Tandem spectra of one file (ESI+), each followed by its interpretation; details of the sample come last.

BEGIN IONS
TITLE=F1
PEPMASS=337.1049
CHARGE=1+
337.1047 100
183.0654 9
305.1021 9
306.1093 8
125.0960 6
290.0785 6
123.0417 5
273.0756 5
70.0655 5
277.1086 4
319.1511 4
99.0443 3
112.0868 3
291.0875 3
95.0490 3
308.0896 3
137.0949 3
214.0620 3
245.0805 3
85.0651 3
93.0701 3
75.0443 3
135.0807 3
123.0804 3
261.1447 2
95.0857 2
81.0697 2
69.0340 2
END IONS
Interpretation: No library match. No formula scored well. Low-mass fragments fit 135.0807 C9H11O+, 125.0960 C8H13O+, 123.0804 C8H11O+, 112.0868 C5H10N3+, 99.0443 C5H7O2+, 95.0857 C7H11+, 95.0490 C6H7O+, 93.0701 C7H9+, 85.0651 C5H9O+, 81.0697 C6H9+, 75.0443 C3H7O2+, 70.0655 C4H8N+, 69.0340 C4H5O+. Observed at 3.2 min.

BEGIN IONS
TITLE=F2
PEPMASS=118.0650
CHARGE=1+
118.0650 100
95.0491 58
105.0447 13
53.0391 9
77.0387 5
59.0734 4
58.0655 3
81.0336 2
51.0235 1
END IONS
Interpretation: Ion formula probably C8H8N+. Observed at 3.4 min.

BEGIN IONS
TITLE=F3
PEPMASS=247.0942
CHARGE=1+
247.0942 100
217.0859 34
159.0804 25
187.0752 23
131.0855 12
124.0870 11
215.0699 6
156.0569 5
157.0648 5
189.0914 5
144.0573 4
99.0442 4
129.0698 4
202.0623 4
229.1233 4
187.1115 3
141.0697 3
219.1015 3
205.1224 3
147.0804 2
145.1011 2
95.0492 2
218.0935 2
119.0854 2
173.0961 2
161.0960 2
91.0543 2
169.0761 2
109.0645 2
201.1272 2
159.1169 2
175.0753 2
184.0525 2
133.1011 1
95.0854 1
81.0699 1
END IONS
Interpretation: Ion C12H16NaO4+, likely [M+Na]+ of C12H16O4; structure open. Another ion of the same compound would help confirm this. Observed at 3.2 min.
Peak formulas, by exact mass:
247.0942 = C12H16NaO4+ precursor
189.0914 = C12H13O2+
187.0752 = C12H11O2+
175.0753 = C11H11O2+
173.0961 = C12H13O+
161.0960 = C11H13O+
159.0804 = C11H11O+
157.0648 = C11H9O+
156.0569 = C11H8O+•
147.0804 = C10H11O+
145.1011 = C11H13+
144.0573 = C10H8O+•
141.0697 = C11H9+
133.1011 = C10H13+
131.0855 = C10H11+
129.0698 = C10H9+
119.0854 = C9H11+
109.0645 = C7H9O+
99.0442 = C5H7O2+
95.0854 = C7H11+
95.0492 = C6H7O+
91.0543 = C7H7+
81.0699 = C6H9+

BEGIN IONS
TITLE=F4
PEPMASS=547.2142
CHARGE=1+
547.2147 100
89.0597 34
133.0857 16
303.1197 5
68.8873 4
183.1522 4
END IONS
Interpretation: Ion C26H36NaO11+, likely [M+Na]+ of C26H36O11; structure open. Observed at 3.2 min.
Peak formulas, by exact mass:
547.2147 = C26H36NaO11+ precursor
303.1197 = C15H20NaO5+
133.0857 = C6H13O3+
89.0597 = C4H9O2+

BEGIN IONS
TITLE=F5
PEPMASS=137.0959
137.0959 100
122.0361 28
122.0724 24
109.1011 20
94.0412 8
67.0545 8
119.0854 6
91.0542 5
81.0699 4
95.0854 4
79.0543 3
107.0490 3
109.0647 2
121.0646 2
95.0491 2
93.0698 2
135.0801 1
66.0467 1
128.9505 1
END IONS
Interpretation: Ion C9H13O+, likely [M+H]+ of C9H12O; structure open. Observed at 3.1 min.
Peak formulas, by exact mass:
137.0959 = C9H13O+ precursor
122.0724 = C8H10O+•
121.0646 = C8H9O+
119.0854 = C9H11+
109.1011 = C8H13+
109.0647 = C7H9O+
107.0490 = C7H7O+
95.0854 = C7H11+
95.0491 = C6H7O+
94.0412 = C6H6O+•
93.0698 = C7H9+
91.0542 = C7H7+
81.0699 = C6H9+
79.0543 = C6H7+
67.0545 = C5H7+
Possible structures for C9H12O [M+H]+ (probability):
Mesitol, Cc1cc(C)c(O)c(C)c1 0.23
2,4,4-trimethylcyclohexa-2,5-dien-1-one, CC1=CC(C)(C)C=CC1=O 0.20
2,3,6-Trimethylphenol, Cc1ccc(C)c(O)c1C 0.06
3,4,5-trimethylphenol, Cc1cc(O)cc(C)c1C 0.05
2,3,5-trimethylphenol, Cc1cc(C)c(C)c(O)c1 0.04
not listed 0.42

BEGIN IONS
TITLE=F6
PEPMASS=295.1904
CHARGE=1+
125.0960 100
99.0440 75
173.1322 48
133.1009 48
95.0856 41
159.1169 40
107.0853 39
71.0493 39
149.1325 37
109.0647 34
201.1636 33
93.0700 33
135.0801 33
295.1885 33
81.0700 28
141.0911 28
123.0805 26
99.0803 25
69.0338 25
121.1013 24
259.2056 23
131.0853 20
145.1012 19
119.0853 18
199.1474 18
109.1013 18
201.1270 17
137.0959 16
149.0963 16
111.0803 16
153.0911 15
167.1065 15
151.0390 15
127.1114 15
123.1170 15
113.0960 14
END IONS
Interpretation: Ion C17H27O4+, likely [M+H]+ of C17H26O4; structure open. Observed at 3.4 min.
Peak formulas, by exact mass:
295.1885 = C17H27O4+ precursor
201.1636 = C15H21+
201.1270 = C14H17O+
199.1474 = C15H19+
173.1322 = C13H17+
167.1065 = C10H15O2+
159.1169 = C12H15+
153.0911 = C9H13O2+
151.0390 = C8H7O3+
149.1325 = C11H17+
149.0963 = C10H13O+
145.1012 = C11H13+
141.0911 = C8H13O2+
137.0959 = C9H13O+
135.0801 = C9H11O+
133.1009 = C10H13+
131.0853 = C10H11+
127.1114 = C8H15O+
125.0960 = C8H13O+
123.1170 = C9H15+
123.0805 = C8H11O+
119.0853 = C9H11+
113.0960 = C7H13O+
111.0803 = C7H11O+
109.1013 = C8H13+
109.0647 = C7H9O+
107.0853 = C8H11+
99.0803 = C6H11O+
99.0440 = C5H7O2+
95.0856 = C7H11+
93.0700 = C7H9+
81.0700 = C6H9+
71.0493 = C4H7O+
69.0338 = C4H5O+

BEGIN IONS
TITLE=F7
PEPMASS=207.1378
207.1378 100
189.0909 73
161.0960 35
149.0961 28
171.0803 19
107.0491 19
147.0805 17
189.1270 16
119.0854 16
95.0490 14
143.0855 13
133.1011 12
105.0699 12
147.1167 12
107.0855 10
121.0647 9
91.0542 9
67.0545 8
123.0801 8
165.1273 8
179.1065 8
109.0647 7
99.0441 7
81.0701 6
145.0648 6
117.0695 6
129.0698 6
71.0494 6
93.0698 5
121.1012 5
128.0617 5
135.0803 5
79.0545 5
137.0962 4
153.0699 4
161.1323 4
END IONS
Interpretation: Composition C13H19O2+; not identified further. Observed at 3.2 min.
Peak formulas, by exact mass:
207.1378 = C13H19O2+ precursor
189.1270 = C13H17O+
179.1065 = C11H15O2+
165.1273 = C11H17O+
161.1323 = C12H17+
161.0960 = C11H13O+
149.0961 = C10H13O+
147.1167 = C11H15+
147.0805 = C10H11O+
145.0648 = C10H9O+
143.0855 = C11H11+
137.0962 = C9H13O+
135.0803 = C9H11O+
133.1011 = C10H13+
129.0698 = C10H9+
123.0801 = C8H11O+
121.0647 = C8H9O+
119.0854 = C9H11+
117.0695 = C9H9+
109.0647 = C7H9O+
107.0855 = C8H11+
107.0491 = C7H7O+
105.0699 = C8H9+
99.0441 = C5H7O2+
95.0490 = C6H7O+
93.0698 = C7H9+
91.0542 = C7H7+
81.0701 = C6H9+
79.0545 = C6H7+
71.0494 = C4H7O+
67.0545 = C5H7+

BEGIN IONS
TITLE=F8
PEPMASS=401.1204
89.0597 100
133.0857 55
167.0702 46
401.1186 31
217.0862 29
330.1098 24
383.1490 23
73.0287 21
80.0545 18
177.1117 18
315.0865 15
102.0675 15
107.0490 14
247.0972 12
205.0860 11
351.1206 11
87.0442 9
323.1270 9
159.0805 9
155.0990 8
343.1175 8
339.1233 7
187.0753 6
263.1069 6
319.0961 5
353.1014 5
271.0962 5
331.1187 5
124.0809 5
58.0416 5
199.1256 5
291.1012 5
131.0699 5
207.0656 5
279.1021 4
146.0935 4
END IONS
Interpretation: Ion formula probably C19H22NaO8+. Observed at 3.3 min.
Peak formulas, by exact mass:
401.1186 = C19H22NaO8+ precursor
343.1175 = C19H19O6+
330.1098 = C18H18O6+•
315.0865 = C17H15O6+
279.1021 = C18H15O3+
271.0962 = C16H15O4+
263.1069 = C18H15O2+
247.0972 = C14H15O4+
217.0862 = C13H13O3+
207.0656 = C11H11O4+
205.0860 = C12H13O3+
187.0753 = C12H11O2+
177.1117 = C8H17O4+
167.0702 = C9H11O3+
159.0805 = C11H11O+
133.0857 = C6H13O3+
131.0699 = C6H11O3+
107.0490 = C7H7O+
89.0597 = C4H9O2+
87.0442 = C4H7O2+
73.0287 = C3H5O2+

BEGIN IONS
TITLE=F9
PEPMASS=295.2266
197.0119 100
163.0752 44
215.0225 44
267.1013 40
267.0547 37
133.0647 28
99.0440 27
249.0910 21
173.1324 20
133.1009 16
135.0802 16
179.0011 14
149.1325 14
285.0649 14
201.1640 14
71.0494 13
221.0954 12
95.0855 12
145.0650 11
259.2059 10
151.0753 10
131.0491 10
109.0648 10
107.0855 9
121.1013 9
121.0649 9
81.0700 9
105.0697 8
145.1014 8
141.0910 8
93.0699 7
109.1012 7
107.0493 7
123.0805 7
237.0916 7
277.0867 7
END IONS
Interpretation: Ion C18H31O3+, likely [M+H]+ of C18H30O3; structure open. Some main peaks are unassigned, so the spectrum may be mixed. Observed at 3.4 min.

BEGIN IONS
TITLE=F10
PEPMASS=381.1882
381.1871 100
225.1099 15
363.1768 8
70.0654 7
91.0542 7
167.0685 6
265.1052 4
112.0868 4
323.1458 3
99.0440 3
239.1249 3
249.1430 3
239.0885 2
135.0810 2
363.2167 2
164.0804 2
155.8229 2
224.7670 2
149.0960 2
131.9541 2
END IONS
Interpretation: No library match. No formula scored well. Neutral losses: H2O to 363.1768. Low-mass fragments fit 149.0960 C10H13O+, 112.0868 C5H10N3+, 99.0440 C5H7O2+, 91.0542 C7H7+, 70.0654 C4H8N+. Observed at 3.3 min.

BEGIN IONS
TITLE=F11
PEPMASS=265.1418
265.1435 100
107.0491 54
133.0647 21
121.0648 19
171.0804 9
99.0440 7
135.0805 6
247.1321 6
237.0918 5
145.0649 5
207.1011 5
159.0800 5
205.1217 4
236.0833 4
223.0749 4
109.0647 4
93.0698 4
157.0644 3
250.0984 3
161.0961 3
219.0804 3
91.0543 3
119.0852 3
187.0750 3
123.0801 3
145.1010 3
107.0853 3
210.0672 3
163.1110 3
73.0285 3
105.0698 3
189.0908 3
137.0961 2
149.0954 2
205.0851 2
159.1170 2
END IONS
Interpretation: Ion formula probably C15H21O4+. Observed at 3.2 min.
Peak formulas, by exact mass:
265.1435 = C15H21O4+ precursor
247.1321 = C15H19O3+
207.1011 = C12H15O3+
205.1217 = C13H17O2+
205.0851 = C12H13O3+
189.0908 = C12H13O2+
187.0750 = C12H11O2+
171.0804 = C12H11O+
163.1110 = C11H15O+
161.0961 = C11H13O+
159.1170 = C12H15+
159.0800 = C11H11O+
149.0954 = C10H13O+
145.1010 = C11H13+
145.0649 = C10H9O+
137.0961 = C9H13O+
135.0805 = C9H11O+
133.0647 = C9H9O+
123.0801 = C8H11O+
121.0648 = C8H9O+
119.0852 = C9H11+
109.0647 = C7H9O+
107.0853 = C8H11+
107.0491 = C7H7O+
105.0698 = C8H9+
99.0440 = C5H7O2+
93.0698 = C7H9+
91.0543 = C7H7+
73.0285 = C3H5O2+

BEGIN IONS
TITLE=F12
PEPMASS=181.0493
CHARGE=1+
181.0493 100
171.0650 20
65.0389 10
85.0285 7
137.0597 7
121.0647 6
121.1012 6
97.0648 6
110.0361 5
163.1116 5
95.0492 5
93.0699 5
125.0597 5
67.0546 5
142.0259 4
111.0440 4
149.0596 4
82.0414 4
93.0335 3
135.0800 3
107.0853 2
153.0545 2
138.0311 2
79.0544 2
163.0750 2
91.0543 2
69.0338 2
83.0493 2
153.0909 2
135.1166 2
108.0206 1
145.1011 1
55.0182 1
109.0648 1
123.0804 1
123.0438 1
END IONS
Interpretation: Tentatively Syringic acid, COc1cc(C(=O)O)cc(OC)c1O (C9H10O5, [M+H-H2O]+). Observed at 3.3 min.
Peak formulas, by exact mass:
181.0493 = C9H9O4+ precursor
153.0545 = C8H9O3+
142.0259 = C6H6O4+•
138.0311 = C7H6O3+•
137.0597 = C8H9O2+
125.0597 = C7H9O2+
123.0438 = C7H7O2+
111.0440 = C6H7O2+
110.0361 = C6H6O2+•
109.0648 = C7H9O+
97.0648 = C6H9O+
95.0492 = C6H7O+
93.0699 = C7H9+
93.0335 = C6H5O+
91.0543 = C7H7+
85.0285 = C4H5O2+
83.0493 = C5H7O+
79.0544 = C6H7+
69.0338 = C4H5O+
67.0546 = C5H7+
65.0389 = C5H5+
55.0182 = C3H3O+
Possible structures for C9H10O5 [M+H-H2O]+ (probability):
Syringic acid, COc1cc(C(=O)O)cc(OC)c1O 0.56
3-Hydroxy-4,5-dimethoxybenzoic acid, COc1cc(C(=O)O)cc(O)c1OC 0.05
not listed 0.39

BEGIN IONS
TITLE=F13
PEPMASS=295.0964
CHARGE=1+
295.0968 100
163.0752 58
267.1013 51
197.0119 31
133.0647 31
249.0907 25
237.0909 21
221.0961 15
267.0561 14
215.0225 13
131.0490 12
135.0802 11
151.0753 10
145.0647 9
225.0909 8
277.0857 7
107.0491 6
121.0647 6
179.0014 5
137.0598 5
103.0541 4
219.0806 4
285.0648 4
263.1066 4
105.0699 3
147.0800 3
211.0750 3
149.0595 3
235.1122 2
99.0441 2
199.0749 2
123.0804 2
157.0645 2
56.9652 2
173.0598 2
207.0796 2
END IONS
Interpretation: Ion formula probably C18H15O4+. Observed at 3.4 min.
Peak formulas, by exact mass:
295.0968 = C18H15O4+ precursor
277.0857 = C18H13O3+
267.1013 = C17H15O3+
249.0907 = C17H13O2+
237.0909 = C16H13O2+
225.0909 = C15H13O2+
221.0961 = C16H13O+
219.0806 = C16H11O+
211.0750 = C14H11O2+
199.0749 = C13H11O2+
163.0752 = C10H11O2+
149.0595 = C9H9O2+
147.0800 = C10H11O+
145.0647 = C10H9O+
137.0598 = C8H9O2+
133.0647 = C9H9O+
131.0490 = C9H7O+
121.0647 = C8H9O+
107.0491 = C7H7O+
105.0699 = C8H9+
103.0541 = C8H7+
99.0441 = C5H7O2+

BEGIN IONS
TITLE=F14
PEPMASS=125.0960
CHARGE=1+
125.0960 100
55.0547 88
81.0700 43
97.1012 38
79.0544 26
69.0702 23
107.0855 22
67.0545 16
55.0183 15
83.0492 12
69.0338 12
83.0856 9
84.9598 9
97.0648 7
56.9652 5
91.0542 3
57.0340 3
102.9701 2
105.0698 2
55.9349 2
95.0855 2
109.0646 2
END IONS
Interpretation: Ion C8H13O+, likely [M+H]+ of C8H12O; structure open. Observed at 3.3 min.
Peak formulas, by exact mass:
125.0960 = C8H13O+ precursor
107.0855 = C8H11+
97.1012 = C7H13+
97.0648 = C6H9O+
83.0856 = C6H11+
83.0492 = C5H7O+
81.0700 = C6H9+
79.0544 = C6H7+
69.0702 = C5H9+
69.0338 = C4H5O+
67.0545 = C5H7+
55.0547 = C4H7+
55.0183 = C3H3O+

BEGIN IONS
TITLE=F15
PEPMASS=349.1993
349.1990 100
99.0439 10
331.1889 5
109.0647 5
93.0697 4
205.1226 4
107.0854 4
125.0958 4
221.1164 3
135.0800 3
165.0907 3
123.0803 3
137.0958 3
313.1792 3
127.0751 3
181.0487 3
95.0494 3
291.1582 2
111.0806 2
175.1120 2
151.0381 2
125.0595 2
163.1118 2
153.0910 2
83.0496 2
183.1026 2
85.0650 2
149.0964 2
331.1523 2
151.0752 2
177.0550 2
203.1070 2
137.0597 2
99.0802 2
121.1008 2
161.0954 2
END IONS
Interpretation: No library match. No formula scored well. Neutral losses: H2O to 331.1889, 2 H2O to 313.1792. Low-mass fragments fit 163.1118 C11H15O+, 153.0910 C9H13O2+, 149.0964 C10H13O+, 137.0958 C9H13O+, 137.0597 C8H9O2+, 135.0800 C9H11O+, 127.0751 C7H11O2+, 125.0958 C8H13O+, 125.0595 C7H9O2+, 123.0803 C8H11O+, 111.0806 C7H11O+, 109.0647 C7H9O+, 107.0854 C8H11+, 99.0802 C6H11O+, 99.0439 C5H7O2+, 95.0494 C6H7O+, 93.0697 C7H9+, 85.0650 C5H9O+, 83.0496 C5H7O+. Observed at 3.4 min.

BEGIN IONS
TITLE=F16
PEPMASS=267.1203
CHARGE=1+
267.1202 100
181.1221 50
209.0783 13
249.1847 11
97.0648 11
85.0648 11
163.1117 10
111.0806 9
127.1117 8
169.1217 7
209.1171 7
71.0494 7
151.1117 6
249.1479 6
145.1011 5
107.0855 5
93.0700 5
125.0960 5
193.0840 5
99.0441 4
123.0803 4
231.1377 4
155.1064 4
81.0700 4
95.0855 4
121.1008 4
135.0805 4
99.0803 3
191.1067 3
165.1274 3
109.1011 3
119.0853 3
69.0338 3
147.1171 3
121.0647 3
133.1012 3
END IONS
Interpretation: Ion C12H20NaO5+, likely [M+Na]+ of C12H20O5; structure open. This scan alone may not settle the call. Observed at 3.4 min.
Peak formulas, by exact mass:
267.1202 = C12H20NaO5+ precursor
209.1171 = C12H17O3+
209.0783 = C9H14NaO4+
193.0840 = C9H14NaO3+
191.1067 = C12H15O2+
181.1221 = C11H17O2+
169.1217 = C10H17O2+
165.1274 = C11H17O+
163.1117 = C11H15O+
155.1064 = C9H15O2+
151.1117 = C10H15O+
147.1171 = C11H15+
145.1011 = C11H13+
135.0805 = C9H11O+
133.1012 = C10H13+
127.1117 = C8H15O+
125.0960 = C8H13O+
123.0803 = C8H11O+
121.0647 = C8H9O+
119.0853 = C9H11+
111.0806 = C7H11O+
109.1011 = C8H13+
107.0855 = C8H11+
99.0803 = C6H11O+
99.0441 = C5H7O2+
97.0648 = C6H9O+
95.0855 = C7H11+
93.0700 = C7H9+
85.0648 = C5H9O+
81.0700 = C6H9+
71.0494 = C4H7O+
69.0338 = C4H5O+

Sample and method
Source given for the study: environmental samples
MS platform: Q Exactive
Preparation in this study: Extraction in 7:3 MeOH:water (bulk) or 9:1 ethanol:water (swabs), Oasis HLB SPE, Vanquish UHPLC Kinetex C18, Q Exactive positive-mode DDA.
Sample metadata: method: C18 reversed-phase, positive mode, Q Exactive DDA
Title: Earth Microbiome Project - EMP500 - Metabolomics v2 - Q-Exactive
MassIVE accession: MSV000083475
